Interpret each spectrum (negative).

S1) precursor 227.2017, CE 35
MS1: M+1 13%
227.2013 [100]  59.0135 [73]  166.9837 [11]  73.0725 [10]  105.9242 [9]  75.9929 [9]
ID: Likely formula C14H28O2 ([M-H]-, ion C14H27O2-). Confidence 0.77. Retention 22.0 min.
Peak assignments: 227.2013 = C14H27O2- precursor | 59.0135 = C2H3O2-
Possible structures for C14H28O2 [M-H]- (probability): Dodecyl acetate, CCCCCCCCCCCCOC(C)=O (25%) | something else (75%)

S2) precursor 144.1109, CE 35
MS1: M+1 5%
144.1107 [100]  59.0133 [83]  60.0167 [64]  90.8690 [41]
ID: Composition C8H15O2-; not identified further. The selected precursor is its M+1 isotope peak. Retention 22.0 min.

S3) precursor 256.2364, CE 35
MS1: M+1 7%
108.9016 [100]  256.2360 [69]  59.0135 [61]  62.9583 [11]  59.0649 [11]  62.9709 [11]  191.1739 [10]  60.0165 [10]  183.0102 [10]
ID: Composition C16H31O2-; not identified further. The selected precursor is its M+1 isotope peak. Retention 22.0 min.

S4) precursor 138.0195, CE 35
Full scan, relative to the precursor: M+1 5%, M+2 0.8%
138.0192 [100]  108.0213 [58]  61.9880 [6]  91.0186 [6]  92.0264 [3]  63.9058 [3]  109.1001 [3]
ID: Composition C6H4NO3-; not identified further. Retention 22.0 min.

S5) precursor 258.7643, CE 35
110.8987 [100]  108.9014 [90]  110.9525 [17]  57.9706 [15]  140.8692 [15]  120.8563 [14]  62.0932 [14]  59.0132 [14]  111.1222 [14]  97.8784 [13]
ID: Likely inorganic or metal-containing ion. Confidence 0.65. Retention 22.1 min.

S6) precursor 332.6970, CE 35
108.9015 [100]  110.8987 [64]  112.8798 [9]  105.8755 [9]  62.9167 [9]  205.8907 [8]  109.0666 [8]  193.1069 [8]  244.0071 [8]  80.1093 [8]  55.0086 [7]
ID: Likely inorganic or metal-containing ion. Confidence 0.65. Retention 22.1 min.

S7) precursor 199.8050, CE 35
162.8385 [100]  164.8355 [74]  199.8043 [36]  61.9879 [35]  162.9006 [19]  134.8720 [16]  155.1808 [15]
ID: Likely inorganic or metal-containing ion. A better scan would help confirm this. Confidence 0.78. Retention 22.1 min.

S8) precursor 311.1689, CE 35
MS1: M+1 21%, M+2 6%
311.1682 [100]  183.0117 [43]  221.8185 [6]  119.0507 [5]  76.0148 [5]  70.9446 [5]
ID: Likely formula C17H28O3S ([M-H]-, ion C17H27O3S-). Confidence 0.72. Retention 22.1 min.
Peak assignments: 311.1682 = C17H27O3S- precursor | 183.0117 = C8H7O3S- | 119.0507 = C8H7O-
Possible structures for C17H28O3S [M-H]- (probability): 4-undecan-3-ylbenzenesulfonic acid, CCCCCCCCC(CC)c1ccc(S(=O)(=O)O)cc1 (28%) | C11-LAS, CCCCCCC(CCCC)c1ccc(S(=O)(=O)O)cc1 (18%) | 4-undecan-6-ylbenzenesulfonic acid, CCCCCC(CCCCC)c1ccc(S(=O)(=O)O)cc1 (4%) | 4-undecan-4-ylbenzenesulfonic acid, CCCCCCCC(CCC)c1ccc(S(=O)(=O)O)cc1 (in silico) (3%) | something else (47%)

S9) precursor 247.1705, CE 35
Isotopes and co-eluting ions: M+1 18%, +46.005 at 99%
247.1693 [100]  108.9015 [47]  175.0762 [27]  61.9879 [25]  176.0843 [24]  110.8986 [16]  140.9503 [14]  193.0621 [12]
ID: Tentative composition C16H23O2-. Retention 22.1 min.

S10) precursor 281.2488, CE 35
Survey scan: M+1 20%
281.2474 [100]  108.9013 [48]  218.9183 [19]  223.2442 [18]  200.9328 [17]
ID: Tentative composition C18H33O2-. Retention 22.1 min.

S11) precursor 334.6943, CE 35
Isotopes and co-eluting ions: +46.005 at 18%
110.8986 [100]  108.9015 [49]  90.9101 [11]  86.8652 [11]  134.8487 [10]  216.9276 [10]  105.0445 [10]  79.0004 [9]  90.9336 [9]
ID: Likely inorganic or metal-containing ion. A better scan would help confirm this. Confidence 0.78. Retention 22.1 min.

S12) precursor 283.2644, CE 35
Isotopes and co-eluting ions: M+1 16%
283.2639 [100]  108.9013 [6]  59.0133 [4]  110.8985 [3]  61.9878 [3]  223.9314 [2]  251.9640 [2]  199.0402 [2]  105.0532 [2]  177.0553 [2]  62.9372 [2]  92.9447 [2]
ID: Tentative composition C18H35O2-. Retention 22.1 min.

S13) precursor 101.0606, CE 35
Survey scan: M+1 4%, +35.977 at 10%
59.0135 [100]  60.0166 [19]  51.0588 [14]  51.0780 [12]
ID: Tentative composition C5H9O2-. Confidence 0.66. Retention 22.1 min.
Peak assignments: 59.0135 = C2H3O2- (C3H6 lost)
Possible structures for C5H10O2 [M-H]- (probability): Isopropyl acetate, CC(=O)OC(C)C (19%) | Propyl acetate, CCCOC(C)=O (6%) | Methyl butyrate, CCCC(=O)OC (3%) | something else (72%)

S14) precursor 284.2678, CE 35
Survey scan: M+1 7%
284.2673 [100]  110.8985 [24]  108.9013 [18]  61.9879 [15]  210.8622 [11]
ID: Tentative composition C18H35O2-. The selected precursor is its M+1 isotope peak. Retention 22.1 min.

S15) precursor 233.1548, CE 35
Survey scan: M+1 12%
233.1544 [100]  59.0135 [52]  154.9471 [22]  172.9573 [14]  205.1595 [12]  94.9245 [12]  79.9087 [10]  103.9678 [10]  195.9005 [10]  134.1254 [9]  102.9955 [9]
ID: Composition C15H21O2-; not identified further. A better scan would help confirm this. Retention 22.1 min.

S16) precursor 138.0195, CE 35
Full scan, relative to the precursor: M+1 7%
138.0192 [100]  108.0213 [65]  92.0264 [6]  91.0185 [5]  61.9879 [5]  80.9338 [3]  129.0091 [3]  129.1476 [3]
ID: Likely formula C6H5NO3 ([M-H]-, ion C6H4NO3-). Retention 22.1 min.

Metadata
Species: Vibrio cholerae
MS platform: Thermo Fusion Orbitrap
Study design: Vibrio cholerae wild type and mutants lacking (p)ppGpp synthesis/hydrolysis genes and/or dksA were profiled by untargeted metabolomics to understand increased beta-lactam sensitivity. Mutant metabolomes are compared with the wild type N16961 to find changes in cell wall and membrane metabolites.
Run details: method: hilic neg; material: bacterial cells; strain: N16961 background
Project: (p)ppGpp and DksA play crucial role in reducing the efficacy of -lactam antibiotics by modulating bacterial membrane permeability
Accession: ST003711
